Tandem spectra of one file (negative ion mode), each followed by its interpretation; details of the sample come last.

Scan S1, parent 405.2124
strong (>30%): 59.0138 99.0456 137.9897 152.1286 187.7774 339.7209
The ion is C19H33O9-. Another ion of the same compound would help confirm this. Much of the strong signal is not assigned to this ion. The spectrum may be mixed. Elutes at 0.6 min. Collision energy 30.

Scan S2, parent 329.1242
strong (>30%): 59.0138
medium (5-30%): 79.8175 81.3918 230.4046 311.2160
Ion formula probably C15H21O8-. A better scan would help confirm this. The spectrum may be mixed. Elutes at 0.6 min. Collision energy 30.

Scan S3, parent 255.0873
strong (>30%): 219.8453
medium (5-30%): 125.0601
Ion formula probably C12H15O6-. A better scan would help confirm this. The spectrum may be mixed. Elutes at 0.6 min. Collision energy 30.

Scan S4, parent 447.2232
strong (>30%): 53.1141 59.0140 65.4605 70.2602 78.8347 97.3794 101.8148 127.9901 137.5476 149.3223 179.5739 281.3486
Ion formula probably C21H35O10-. A better scan would help confirm this. Much of the strong signal is not assigned to this ion. Elutes at 0.6 min. Collision energy 30.

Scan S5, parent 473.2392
strong (>30%): 59.0139 [C2H3O2-]
medium (5-30%): 61.9885 87.0078 [C3H3O3-] 130.8241 283.1644
Ion formula probably C23H37O10-. Another ion of the same compound would help confirm this. Estimated probability 0.51. The spectrum may be mixed. Elutes at 0.6 min. Collision energy 30.

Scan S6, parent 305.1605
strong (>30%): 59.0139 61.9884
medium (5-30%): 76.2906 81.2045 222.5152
Ion formula probably C14H25O7-. Another ion of the same compound would help confirm this. The spectrum may be mixed. Elutes at 0.6 min. Collision energy 30.

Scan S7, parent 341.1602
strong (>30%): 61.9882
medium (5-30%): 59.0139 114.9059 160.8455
Ion formula probably C17H25O7-. A better scan would help confirm this. Much of the strong signal is not assigned to this ion. The spectrum may be mixed. Elutes at 0.6 min. Collision energy 30.

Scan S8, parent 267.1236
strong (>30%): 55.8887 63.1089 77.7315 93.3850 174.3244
Ion formula probably C14H19O5-. A better scan would help confirm this. The spectrum may be mixed. Elutes at 0.6 min. Collision energy 30.

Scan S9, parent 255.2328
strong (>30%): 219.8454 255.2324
The ion is C16H31O2-. A better scan would help confirm this. Elutes at 0.6 min. Collision energy 30.

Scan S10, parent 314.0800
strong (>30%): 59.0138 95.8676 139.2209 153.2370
Ion formula probably C14H17ClNO5-. Another ion of the same compound would help confirm this. Much of the strong signal is not assigned to this ion. Elutes at 0.6 min. Collision energy 30.

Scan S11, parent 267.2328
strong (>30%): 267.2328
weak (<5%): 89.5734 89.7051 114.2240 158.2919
The ion is C17H31O2-. A better scan would help confirm this. Elutes at 0.6 min. Collision energy 30.

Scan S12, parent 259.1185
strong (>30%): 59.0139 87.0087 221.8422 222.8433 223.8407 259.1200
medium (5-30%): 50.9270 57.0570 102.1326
Ion C12H19O6-, likely [M+HCOO]- of C11H18O4; structure open. The spectrum may be mixed. Elutes at 0.6 min. Collision energy 30.

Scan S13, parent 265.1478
strong (>30%): 265.1477 [C12H25O4S- (precursor)]
medium (5-30%): 96.9599 [HO4S- (C12H24 lost)]
weak (<5%): 61.9883 206.2462
Ion formula probably C12H25O4S-. Class: Organic sulfuric acids and derivatives. Estimated probability 0.68. Elutes at 0.6 min. Collision energy 30.

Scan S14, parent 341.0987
strong (>30%): 61.9883
medium (5-30%): 59.0139 [C2H3O2-]
weak (<5%): 86.0105 180.8837 207.9476 314.0824
Ion formula probably C14H17N2O8-. A better scan would help confirm this. Estimated probability 0.78. The spectrum may be mixed. Elutes at 0.6 min. Collision energy 30.

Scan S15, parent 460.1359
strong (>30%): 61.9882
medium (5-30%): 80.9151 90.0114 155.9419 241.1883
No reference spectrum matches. Candidate ion formulas, none certain: C21H22N3O9- 0.33. Elutes at 0.6 min. Collision energy 30.

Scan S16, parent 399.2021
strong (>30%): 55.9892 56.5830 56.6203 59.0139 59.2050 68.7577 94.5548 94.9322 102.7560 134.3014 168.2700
Ion formula probably C20H31O8-. Much of the strong signal is not assigned to this ion. The spectrum may be mixed. Elutes at 0.6 min. Collision energy 30.

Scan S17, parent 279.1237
strong (>30%): 59.0139 [C2H3O2-] 116.9672 141.0460 191.1080 [C12H15O2- (C3H4O3 lost)] 279.1263 [C15H19O5- (precursor)]
Ion formula probably C15H19O5-. Estimated probability 0.89. The spectrum may be mixed. Elutes at 0.6 min. Collision energy 30.

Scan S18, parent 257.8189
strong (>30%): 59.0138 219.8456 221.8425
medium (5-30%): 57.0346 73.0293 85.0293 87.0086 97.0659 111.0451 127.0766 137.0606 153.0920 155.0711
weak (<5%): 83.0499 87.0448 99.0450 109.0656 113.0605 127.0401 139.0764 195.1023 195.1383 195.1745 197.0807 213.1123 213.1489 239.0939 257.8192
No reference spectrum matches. No confident formula. Neutral losses: HCl to 221.8425. The spectrum may be mixed. Elutes at 0.6 min. Collision energy 30.

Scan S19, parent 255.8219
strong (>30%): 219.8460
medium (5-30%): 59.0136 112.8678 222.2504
Likely inorganic or metal-containing ion. Estimated probability 0.65. The spectrum may be mixed. Elutes at 0.6 min. Collision energy 30.

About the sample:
Organism: Caenorhabditis elegans
Instrument: Thermo Orbitrap ID-X Tribrid
Study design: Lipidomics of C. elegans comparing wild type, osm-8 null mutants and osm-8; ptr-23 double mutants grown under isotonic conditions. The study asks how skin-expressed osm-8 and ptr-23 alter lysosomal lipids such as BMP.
Sample: medium: NGM plates with OP50, 51 mM NaCl; genotype: osm-8(dr170) ptr-23(dr180) double mutant; material: whole worms (day 1 adults); method: negative mode lipidomics, C18; time: day 1 adult
Data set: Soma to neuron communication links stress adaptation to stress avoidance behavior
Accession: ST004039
